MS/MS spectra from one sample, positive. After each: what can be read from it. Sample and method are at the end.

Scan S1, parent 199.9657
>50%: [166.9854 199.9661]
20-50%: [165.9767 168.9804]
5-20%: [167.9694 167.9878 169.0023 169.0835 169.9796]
Likely formula C7H5NS3 ([M+H]+, ion C7H6NS3+). This scan alone may not settle the call. Elutes at 577 s.
Peaks:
- m/z 199.9661 precursor
- m/z 166.9854 C7H5NS2+•
Candidates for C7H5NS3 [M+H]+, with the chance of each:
- 0.21 2-(disulfanyl)-1,3-benzothiazole, SSc1nc2ccccc2s1
- 0.79 other

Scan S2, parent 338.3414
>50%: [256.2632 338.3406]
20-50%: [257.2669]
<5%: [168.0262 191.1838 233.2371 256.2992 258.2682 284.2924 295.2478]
[M+H]+ of C22H43NO; a weak lead is N-cyclohexylhexadecanamide, CCCCCCCCCCCCCCCC(=O)NC1CCCCC1 or something close to it. This scan alone may not settle the call. Elutes at 577 s.
Peaks:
- m/z 338.3406 precursor
- m/z 256.2632 C16H34NO+ (loss of C6H10)
Candidates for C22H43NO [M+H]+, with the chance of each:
- 0.67 N-cyclohexylhexadecanamide, CCCCCCCCCCCCCCCC(=O)NC1CCCCC1
- 0.33 other

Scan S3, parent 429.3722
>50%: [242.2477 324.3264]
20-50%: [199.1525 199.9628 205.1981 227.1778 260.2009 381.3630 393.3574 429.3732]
Ion formula probably C29H49O2+. Some main peaks are unassigned, so the spectrum may be mixed. Elutes at 578 s.

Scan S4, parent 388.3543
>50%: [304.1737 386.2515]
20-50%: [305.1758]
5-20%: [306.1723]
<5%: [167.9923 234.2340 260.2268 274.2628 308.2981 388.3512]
Composition C24H47NNaO+; not identified further. This ion alone may not settle the call. Some main peaks are unassigned, so the spectrum may be mixed. Elutes at 580 s.

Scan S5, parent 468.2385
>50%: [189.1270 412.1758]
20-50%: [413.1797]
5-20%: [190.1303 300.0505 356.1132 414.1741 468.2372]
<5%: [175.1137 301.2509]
Ion formula probably C27H34NO6+. This scan alone may not settle the call. Elutes at 586 s.
Peaks:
- m/z 468.2372 precursor
- m/z 412.1758 C23H26NO6+ (loss of C4H8)
- m/z 356.1132 C19H18NO6+ (loss of C8H16)
- m/z 300.0505 C15H10NO6+ (loss of C12H24)
- m/z 189.1270 C13H17O+

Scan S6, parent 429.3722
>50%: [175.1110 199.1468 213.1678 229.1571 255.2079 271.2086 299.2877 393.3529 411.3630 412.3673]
Composition C29H49O2+; not identified further. Some main peaks are unassigned, so the spectrum may be mixed. Elutes at 587 s.

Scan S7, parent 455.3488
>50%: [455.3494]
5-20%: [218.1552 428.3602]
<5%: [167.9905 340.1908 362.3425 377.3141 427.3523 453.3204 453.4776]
Ion formula probably C28H48NaO3+. This ion alone may not settle the call. Elutes at 588 s.

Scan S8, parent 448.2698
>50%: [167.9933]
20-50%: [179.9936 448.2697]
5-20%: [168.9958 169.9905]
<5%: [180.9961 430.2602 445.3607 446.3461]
Ion formula probably C26H42NOS2+. Elutes at 591 s.
Peaks:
- m/z 448.2697 precursor
- m/z 179.9936 C8H6NS2+
- m/z 167.9933 C7H6NS2+

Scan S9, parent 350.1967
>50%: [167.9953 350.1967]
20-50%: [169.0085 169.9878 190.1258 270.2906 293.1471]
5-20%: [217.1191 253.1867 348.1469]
Composition C20H32NS2+; not identified further. This scan alone may not settle the call. Elutes at 592 s.

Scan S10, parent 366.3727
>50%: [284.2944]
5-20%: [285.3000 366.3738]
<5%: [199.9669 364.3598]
[M+H]+ of C24H47NO; a weak lead is N-cyclohexyloctadecanamide, CCCCCCCCCCCCCCCCCC(=O)NC1CCCCC1 or something close to it. Elutes at 594 s.
Peaks:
- m/z 366.3738 precursor
- m/z 284.2944 C18H38NO+ (loss of C6H10)
Candidates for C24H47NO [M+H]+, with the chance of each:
- 0.66 N-cyclohexyloctadecanamide, CCCCCCCCCCCCCCCCCC(=O)NC1CCCCC1
- 0.34 other

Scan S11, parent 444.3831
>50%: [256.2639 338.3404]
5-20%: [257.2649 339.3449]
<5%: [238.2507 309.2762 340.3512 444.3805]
Formula candidates: C29H50NO2+, score 0.78. The first would be C29H49NO2 as [M+H]+. If C29H50NO2+: fragment formulas: 338.3404 C22H44NO+, 256.2639 C16H34NO+. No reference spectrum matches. Elutes at 597 s.

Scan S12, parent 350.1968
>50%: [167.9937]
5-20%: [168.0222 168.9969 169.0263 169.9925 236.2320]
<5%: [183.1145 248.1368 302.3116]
Likely formula C20H31NS2 ([M+H]+, ion C20H32NS2+). This scan alone may not settle the call. Elutes at 597 s.
Peaks:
- m/z 167.9937 C7H6NS2+ (loss of C13H26)
Candidates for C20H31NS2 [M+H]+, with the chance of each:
- 0.12 CCCCCCCCCCCCCSc1nc2ccccc2s1 (in silico)
- 0.88 other

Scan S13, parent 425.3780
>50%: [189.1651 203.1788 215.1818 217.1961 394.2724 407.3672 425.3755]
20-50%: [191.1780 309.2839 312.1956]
Composition C30H49O+; not identified further. This scan alone may not settle the call. Elutes at 599 s.

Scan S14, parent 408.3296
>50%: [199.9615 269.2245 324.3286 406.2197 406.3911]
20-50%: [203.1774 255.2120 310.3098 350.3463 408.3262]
Formula: undetermined. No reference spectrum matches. Elutes at 599 s.

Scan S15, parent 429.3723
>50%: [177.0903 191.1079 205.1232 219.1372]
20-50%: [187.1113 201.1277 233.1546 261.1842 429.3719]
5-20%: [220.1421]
Composition C29H49O2+; not identified further. Elutes at 603 s.
Peaks:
- m/z 429.3719 precursor
- m/z 261.1842 C17H25O2+ (loss of C12H24)
- m/z 219.1372 C14H19O2+
- m/z 201.1277 C14H17O+
- m/z 187.1113 C13H15O+
- m/z 177.0903 C11H13O2+
Candidates, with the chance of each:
- 0.14 Cc1c(C)c2c(c(C)c1O)C=CC(C)(CCCC(C)CCCC(C)CCCC(C)C)O2 as [M+H]+
- 0.04 Tocopherylquinone, CC1=C(C)C(=O)C(CCC(C)(O)CCCC(C)CCCC(C)CCCC(C)C)=C(C)C1=O as [M+H-H2O]+
- 0.82 other

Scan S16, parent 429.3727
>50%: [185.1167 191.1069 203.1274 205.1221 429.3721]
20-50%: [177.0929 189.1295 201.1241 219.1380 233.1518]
Composition C29H49O2+; not identified further. Elutes at 605 s.

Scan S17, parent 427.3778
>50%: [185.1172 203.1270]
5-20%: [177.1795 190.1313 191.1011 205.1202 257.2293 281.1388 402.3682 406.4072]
Likely formula C26H50O4 ([M+H]+, ion C26H51O4+). Elutes at 607 s.

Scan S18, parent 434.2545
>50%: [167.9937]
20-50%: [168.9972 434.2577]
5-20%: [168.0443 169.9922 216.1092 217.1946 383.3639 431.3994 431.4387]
Ion formula probably C24H36NO6+. This scan alone may not settle the call. Elutes at 607 s.

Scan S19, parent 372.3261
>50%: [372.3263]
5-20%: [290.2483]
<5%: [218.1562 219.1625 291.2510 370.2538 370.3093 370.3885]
Likely formula C25H41NO ([M+H]+, ion C25H42NO+). Elutes at 608 s.
Peaks:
- m/z 372.3263 precursor
- m/z 290.2483 C19H32NO+ (loss of C6H10)

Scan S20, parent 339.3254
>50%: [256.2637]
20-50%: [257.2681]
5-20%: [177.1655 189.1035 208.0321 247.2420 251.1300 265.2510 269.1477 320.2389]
Ion formula probably C22H43O2+. This scan alone may not settle the call. Some main peaks are unassigned, so the spectrum may be mixed. Elutes at 613 s.

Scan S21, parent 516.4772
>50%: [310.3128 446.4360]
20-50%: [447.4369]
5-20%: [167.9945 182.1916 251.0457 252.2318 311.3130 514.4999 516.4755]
Ion formula probably C34H62NO2+. This scan alone may not settle the call. Elutes at 614 s.

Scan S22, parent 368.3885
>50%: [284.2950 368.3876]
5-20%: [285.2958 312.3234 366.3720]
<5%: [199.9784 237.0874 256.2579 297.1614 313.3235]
Likely formula C24H49NO ([M+H]+, ion C24H50NO+). This scan alone may not settle the call. Elutes at 615 s.
Peaks:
- m/z 368.3876 precursor
- m/z 284.2950 C18H38NO+ (loss of C6H12)

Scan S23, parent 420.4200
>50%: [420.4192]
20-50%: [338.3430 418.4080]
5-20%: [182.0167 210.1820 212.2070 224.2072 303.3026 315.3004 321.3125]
Ion formula probably C28H54NO+. This scan alone may not settle the call. Elutes at 616 s.

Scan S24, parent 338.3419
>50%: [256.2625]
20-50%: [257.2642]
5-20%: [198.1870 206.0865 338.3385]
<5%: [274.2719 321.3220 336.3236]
Likely formula C22H43NO ([M+H]+, ion C22H44NO+). This scan alone may not settle the call. Elutes at 622 s.
Peaks:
- m/z 338.3385 precursor
- m/z 256.2625 C16H34NO+ (loss of C6H10)
Candidates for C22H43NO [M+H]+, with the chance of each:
- 0.31 N-cyclohexylhexadecanamide, CCCCCCCCCCCCCCCC(=O)NC1CCCCC1
- 0.69 other

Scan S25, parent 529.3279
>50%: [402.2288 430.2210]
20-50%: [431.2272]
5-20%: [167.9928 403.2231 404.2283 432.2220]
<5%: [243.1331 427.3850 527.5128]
Formula candidates: C30H45N2O6+, score 0.11. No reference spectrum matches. Elutes at 624 s.

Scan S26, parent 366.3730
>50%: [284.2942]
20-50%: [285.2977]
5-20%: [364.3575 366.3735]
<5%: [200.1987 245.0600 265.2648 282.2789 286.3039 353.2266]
[M+H]+ of C24H47NO; a weak lead is N-cyclohexyloctadecanamide, CCCCCCCCCCCCCCCCCC(=O)NC1CCCCC1 or something close to it. Elutes at 624 s.
Peaks:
- m/z 366.3735 precursor
- m/z 284.2942 C18H38NO+ (loss of C6H10)
Candidates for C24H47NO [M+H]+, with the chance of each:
- 0.64 N-cyclohexyloctadecanamide, CCCCCCCCCCCCCCCCCC(=O)NC1CCCCC1
- 0.36 other

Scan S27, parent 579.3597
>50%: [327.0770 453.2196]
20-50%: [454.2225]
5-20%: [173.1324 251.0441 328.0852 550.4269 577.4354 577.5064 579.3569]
Ion formula probably C36H52O4P+. Elutes at 632 s.
Peaks:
- m/z 579.3569 precursor
- m/z 453.2196 C27H34O4P+ (loss of C9H18)
- m/z 328.0852 C18H17O4P+•
- m/z 327.0770 C18H16O4P+
- m/z 173.1324 C13H17+
Candidates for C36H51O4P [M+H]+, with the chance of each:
- 0.18 bis(2-nonylphenyl) phenyl phosphate, CCCCCCCCCc1ccccc1OP(=O)(Oc1ccccc1)Oc1ccccc1CCCCCCCCC
- 0.14 bis(4-nonylphenyl) phenyl phosphate, CCCCCCCCCc1ccc(OP(=O)(Oc2ccccc2)Oc2ccc(CCCCCCCCC)cc2)cc1
- 0.68 other

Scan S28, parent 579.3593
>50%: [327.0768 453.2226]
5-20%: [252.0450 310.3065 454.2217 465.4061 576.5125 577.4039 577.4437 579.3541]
Ion formula probably C36H52O4P+. Elutes at 633 s.

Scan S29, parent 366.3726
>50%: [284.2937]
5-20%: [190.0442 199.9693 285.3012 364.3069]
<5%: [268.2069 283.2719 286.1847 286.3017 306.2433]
Composition C24H48NO+; not identified further. This scan alone may not settle the call. Elutes at 636 s.
Peaks:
- m/z 284.2937 C18H38NO+ (loss of C6H10)

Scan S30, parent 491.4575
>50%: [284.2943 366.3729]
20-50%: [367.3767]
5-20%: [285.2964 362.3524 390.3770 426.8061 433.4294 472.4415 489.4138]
Ion formula probably C31H59N2O2+. Elutes at 639 s.
Peaks:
- m/z 366.3729 C24H48NO+ (loss of C7H11NO)
- m/z 284.2943 C18H38NO+
Candidates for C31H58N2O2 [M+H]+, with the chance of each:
- 0.20 N-cyclohexyl-N-(cyclohexylcarbamoyl)octadecanamide, CCCCCCCCCCCCCCCCCC(=O)N(C(=O)NC1CCCCC1)C1CCCCC1
- 0.80 other

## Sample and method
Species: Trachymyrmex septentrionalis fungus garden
MS platform: maXis
Study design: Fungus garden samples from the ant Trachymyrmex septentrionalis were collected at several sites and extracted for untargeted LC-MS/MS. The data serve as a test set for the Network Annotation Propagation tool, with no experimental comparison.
Extract: dichloromethane/methanol
Method: C18 reversed phase, ESI, maXis Q-TOF
Material: fungus garden
Dataset: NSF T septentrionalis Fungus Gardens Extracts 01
